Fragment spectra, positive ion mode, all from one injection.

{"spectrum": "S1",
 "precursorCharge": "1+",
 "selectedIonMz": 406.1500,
 "msms": [[95.086, 26, "C7H11+"], [99.044, 25, "C5H7O2+"], [106.029, 42, "C6H4NO+"], [121.065, 55, "C8H9O+"], [124.040, 96, "C6H6NO2+"], [133.101, 100, "C10H13+"], [151.039, 57, "C8H7O3+"], [167.071, 74, "C9H11O3+"], [173.133, 41, "C13H17+"], [181.050, 38, "C9H9O4+"], [191.143, 77, "C13H19O+"], [209.154, 32], [268.082, 35, "C12H14NO6+"], [406.149, 35, "C20H24NO8+ (precursor)"]]}
Interpretation: Ion formula probably C20H24NO8+. Confidence 0.81. Observed at 115 s.

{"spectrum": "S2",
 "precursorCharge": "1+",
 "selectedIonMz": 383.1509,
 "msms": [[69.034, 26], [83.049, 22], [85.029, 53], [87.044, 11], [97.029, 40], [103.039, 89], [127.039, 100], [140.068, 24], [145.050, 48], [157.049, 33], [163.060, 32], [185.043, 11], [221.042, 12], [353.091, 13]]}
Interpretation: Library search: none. No formula scored well. Small ions: 127.039 C6H7O3+, 103.039 C4H7O3+, 87.044 C4H7O2+, 85.029 C4H5O2+, 83.049 C5H7O+, 69.034 C4H5O+. Observed at 48 s.

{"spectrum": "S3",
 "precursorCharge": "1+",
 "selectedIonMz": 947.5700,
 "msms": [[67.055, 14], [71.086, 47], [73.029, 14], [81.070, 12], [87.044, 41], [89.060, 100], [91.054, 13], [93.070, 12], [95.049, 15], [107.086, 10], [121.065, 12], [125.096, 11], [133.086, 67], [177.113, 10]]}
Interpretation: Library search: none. No formula scored well. Small ions: 107.086 C8H11+, 93.070 C7H9+, 91.054 C7H7+, 89.060 C4H9O2+, 87.044 C4H7O2+, 81.070 C6H9+, 73.029 C3H5O2+, 71.086 C5H11+, 67.055 C5H7+. Observed at 254 s.

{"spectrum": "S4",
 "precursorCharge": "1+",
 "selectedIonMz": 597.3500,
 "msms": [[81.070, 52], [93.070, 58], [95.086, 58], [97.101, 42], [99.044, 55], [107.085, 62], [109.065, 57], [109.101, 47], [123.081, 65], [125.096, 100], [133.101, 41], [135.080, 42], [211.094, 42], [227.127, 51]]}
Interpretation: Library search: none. No formula scored well. Small ions: 133.101 C10H13+, 109.101 C8H13+, 109.065 C7H9O+, 107.085 C8H11+, 99.044 C5H7O2+, 97.101 C7H13+, 95.086 C7H11+, 93.070 C7H9+, 81.070 C6H9+. Observed at 204 s.

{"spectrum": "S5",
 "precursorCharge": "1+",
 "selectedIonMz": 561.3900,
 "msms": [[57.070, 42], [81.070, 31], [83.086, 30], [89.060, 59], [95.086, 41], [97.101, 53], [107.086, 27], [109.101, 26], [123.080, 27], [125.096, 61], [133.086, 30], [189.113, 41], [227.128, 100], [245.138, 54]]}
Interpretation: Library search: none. No formula scored well. Small ions: 133.086 C6H13O3+, 109.101 C8H13+, 107.086 C8H11+, 97.101 C7H13+, 95.086 C7H11+, 89.060 C4H9O2+, 83.086 C6H11+, 81.070 C6H9+, 57.070 C4H9+. Observed at 246 s.

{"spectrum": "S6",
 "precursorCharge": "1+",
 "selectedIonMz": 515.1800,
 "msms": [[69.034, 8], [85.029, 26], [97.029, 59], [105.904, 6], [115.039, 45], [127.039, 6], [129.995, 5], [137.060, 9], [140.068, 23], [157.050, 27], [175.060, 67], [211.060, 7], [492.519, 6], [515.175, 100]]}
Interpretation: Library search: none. No formula scored well. Small ions: 115.039 C5H7O3+, 97.029 C5H5O2+, 85.029 C4H5O2+, 69.034 C4H5O+. Observed at 31 s.

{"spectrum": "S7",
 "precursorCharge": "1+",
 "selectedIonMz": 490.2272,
 "msms": [[59.050, 14, "C3H7O+"], [85.029, 66, "C4H5O2+"], [89.060, 25, "C4H9O2+"], [97.029, 11, "C5H5O2+"], [99.044, 12, "C5H7O2+"], [103.039, 80, "C4H7O3+"], [103.075, 19, "C5H11O2+"], [109.029, 11, "C6H5O2+"], [127.039, 100, "C6H7O3+"], [133.086, 11, "C6H13O3+"], [145.050, 73, "C6H9O4+"], [163.060, 55, "C6H11O5+"], [181.049, 12, "C9H9O4+"], [267.157, 10]]}
Interpretation: [M+NH4]+ of C22H32O11; a weak lead is CC(CCc1ccc(O)cc1)OC1OC(COC(=O)CC(C)(O)CC(=O)O)C(O)C(O)C1O or something close to it. Confidence 0.50. Observed at 126 s.
Possible structures for C22H32O11 [M+NH4]+ (probability): CC(CCc1ccc(O)cc1)OC1OC(COC(=O)CC(C)(O)CC(=O)O)C(O)C(O)C1O 0.24; none of these 0.76

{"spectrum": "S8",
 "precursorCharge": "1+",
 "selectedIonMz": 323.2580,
 "msms": [[57.070, 68, "C4H9+"], [67.055, 31, "C5H7+"], [71.086, 51, "C5H11+"], [81.070, 65, "C6H9+"], [85.101, 36, "C6H13+"], [89.060, 45], [93.070, 33, "C7H9+"], [95.086, 64, "C7H11+"], [109.101, 28, "C8H13+"], [121.101, 32, "C9H13+"], [151.097, 37], [193.123, 71, "C12H17O2+"], [305.246, 97], [323.258, 100, "C20H35O3+ (precursor)"]]}
Interpretation: C20H35O3+; most likely C20H34O3 as [M+H]+. No structure assigned. Confidence 0.82. Observed at 252 s.

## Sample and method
Source: Homo sapiens
Acquired on: Q Exactive
Study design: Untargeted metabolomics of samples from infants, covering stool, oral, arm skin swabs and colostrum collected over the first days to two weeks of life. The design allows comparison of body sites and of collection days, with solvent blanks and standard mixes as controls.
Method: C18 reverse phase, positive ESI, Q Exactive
Time: day 2
Material: arm skin swab
Extract: ethanol-water (9:1)
